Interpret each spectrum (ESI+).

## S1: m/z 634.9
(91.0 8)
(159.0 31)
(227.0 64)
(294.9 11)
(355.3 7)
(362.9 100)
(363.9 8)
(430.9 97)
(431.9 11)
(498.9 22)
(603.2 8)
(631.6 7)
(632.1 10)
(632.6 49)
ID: Likely inorganic or metal-containing ion. This scan alone may not settle the call. Estimated probability 0.63. Eluted at 11.1 min.

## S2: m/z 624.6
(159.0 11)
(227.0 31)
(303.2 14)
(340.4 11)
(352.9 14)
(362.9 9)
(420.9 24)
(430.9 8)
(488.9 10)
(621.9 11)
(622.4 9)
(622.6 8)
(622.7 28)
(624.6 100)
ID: Tentative composition C40H80NO3+. The selected precursor is its M+2 isotope peak. Eluted at 12.3 min.

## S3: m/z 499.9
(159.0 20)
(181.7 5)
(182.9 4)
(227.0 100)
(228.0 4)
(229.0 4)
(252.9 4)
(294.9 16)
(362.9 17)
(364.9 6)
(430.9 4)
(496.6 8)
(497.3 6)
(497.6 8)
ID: Likely inorganic or metal-containing ion. This scan alone may not settle the call. Estimated probability 0.61. Eluted at 12.2 min.

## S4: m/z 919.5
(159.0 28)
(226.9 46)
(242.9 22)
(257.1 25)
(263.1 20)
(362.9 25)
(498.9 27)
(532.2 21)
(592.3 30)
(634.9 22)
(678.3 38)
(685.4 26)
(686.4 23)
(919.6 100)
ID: Tentative composition C47H85O13P2+. This scan alone may not settle the call. Eluted at 11.7 min.

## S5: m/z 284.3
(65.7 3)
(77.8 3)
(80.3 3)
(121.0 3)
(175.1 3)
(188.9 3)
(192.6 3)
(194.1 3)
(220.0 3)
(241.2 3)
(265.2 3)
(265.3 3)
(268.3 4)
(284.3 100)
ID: Tentative composition C18H38NO+. This scan alone may not settle the call. Eluted at 10.0 min.

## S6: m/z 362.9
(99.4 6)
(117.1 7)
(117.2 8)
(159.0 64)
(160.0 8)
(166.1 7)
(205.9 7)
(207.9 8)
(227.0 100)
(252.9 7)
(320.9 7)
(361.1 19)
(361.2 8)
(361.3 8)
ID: Likely inorganic or metal-containing ion. This scan alone may not settle the call. Estimated probability 0.58. Eluted at 11.2 min.

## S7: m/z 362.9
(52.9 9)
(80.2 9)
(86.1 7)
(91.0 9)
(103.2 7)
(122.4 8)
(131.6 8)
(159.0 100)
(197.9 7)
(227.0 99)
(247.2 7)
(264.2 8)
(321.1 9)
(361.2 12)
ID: Likely inorganic or metal-containing ion. This scan alone may not settle the call. Estimated probability 0.52. Eluted at 10.7 min.

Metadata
Species: Cyanobacteria
Instrument: maXis
Preparation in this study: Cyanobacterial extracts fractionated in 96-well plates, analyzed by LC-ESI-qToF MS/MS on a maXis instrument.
Method: LC-ESI-qToF MS/MS, maXis
Data set: Cyanobacteria
Repository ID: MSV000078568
